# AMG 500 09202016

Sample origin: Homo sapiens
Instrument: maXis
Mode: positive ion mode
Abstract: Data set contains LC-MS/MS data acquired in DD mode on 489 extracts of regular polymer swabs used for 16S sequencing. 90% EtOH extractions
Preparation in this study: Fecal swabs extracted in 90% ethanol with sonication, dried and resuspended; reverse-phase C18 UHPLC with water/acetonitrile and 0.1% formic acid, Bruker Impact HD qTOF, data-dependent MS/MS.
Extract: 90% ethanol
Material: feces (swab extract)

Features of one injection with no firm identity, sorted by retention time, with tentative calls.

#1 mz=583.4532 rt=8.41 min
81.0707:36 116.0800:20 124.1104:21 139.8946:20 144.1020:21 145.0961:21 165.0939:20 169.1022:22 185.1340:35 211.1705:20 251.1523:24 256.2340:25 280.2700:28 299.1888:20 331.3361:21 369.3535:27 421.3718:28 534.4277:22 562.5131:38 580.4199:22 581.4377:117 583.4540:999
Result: Small ions: 144.1020 C7H14NO2+.

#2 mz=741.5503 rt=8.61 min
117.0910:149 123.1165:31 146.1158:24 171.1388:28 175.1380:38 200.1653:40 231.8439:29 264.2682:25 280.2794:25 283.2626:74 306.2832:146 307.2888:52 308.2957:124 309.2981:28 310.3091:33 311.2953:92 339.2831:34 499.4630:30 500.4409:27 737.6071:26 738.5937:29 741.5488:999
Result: Small ions: 123.1165 C9H15+, 117.0910 C6H13O2+.

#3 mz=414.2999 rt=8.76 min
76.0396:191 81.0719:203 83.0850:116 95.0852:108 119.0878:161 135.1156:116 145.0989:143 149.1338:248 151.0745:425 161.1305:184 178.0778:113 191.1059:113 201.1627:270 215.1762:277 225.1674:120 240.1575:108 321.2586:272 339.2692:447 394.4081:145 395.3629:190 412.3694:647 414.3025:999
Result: Ion formula C26H40NO3+; adduct and structure open. May be an in-source fragment.

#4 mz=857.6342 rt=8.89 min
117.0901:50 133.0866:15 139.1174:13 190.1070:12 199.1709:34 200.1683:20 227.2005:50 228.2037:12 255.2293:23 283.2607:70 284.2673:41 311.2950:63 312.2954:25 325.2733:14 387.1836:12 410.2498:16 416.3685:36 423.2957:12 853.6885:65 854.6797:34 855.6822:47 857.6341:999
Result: Unknown.

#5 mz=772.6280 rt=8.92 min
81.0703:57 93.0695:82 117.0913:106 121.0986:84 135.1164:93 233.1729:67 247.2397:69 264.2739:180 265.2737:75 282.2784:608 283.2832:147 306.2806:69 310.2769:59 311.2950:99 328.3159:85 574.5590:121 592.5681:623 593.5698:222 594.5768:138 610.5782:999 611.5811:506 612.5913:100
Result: C44H86NO9+; most likely C44H85NO9 as [M+H]+. No structure assigned.

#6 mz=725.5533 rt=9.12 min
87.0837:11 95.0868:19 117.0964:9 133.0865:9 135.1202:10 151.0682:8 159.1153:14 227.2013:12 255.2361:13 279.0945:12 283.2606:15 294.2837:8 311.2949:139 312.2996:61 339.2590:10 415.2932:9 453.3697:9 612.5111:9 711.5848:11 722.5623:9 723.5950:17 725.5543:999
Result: Small ions: 133.0865 C6H13O3+.

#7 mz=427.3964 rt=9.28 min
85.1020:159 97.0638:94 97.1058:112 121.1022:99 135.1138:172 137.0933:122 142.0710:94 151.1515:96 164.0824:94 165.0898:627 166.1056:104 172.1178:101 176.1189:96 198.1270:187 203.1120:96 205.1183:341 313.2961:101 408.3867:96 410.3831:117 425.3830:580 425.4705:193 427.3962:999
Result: No annotation.

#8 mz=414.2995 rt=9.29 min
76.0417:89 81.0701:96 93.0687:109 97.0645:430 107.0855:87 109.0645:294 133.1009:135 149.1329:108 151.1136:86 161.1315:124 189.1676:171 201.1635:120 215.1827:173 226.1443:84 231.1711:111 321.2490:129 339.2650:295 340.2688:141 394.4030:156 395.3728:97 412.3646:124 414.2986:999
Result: Tentative composition C26H40NO3+. May be an in-source fragment.

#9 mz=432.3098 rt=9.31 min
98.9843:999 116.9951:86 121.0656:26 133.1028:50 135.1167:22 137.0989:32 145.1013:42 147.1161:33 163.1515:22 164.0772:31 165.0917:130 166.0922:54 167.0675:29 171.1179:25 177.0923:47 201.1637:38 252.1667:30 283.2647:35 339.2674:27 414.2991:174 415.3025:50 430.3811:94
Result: Losses from the precursor: H2O to 414.2991. Small ions: 165.0917 C10H13O2+.

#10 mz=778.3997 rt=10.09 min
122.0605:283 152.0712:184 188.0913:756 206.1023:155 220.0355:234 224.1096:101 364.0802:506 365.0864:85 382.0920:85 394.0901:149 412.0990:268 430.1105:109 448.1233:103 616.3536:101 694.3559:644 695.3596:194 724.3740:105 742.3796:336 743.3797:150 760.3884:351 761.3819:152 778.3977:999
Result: Losses from the precursor: H2O to 760.3884, 2 H2O to 742.3796. Small ions: 152.0712 C8H10NO2+, 122.0605 C7H8NO+.

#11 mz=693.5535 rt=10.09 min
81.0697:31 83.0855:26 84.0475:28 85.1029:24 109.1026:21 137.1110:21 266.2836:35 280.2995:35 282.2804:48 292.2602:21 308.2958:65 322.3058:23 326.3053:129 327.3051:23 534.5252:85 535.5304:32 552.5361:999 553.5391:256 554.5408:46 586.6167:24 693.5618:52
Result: Likely the lipid PE-Cer 35:0;O3 (C37H77N2O7P, [M+H]+). Estimated probability 0.89.
Peak formulas, by exact mass: 693.5618 precursor; 552.5361 C35H70NO3+; 534.5252 C35H68NO2+; 326.3053 C20H40NO2+; 308.2958 C20H38NO+; 282.2804 C18H36NO+
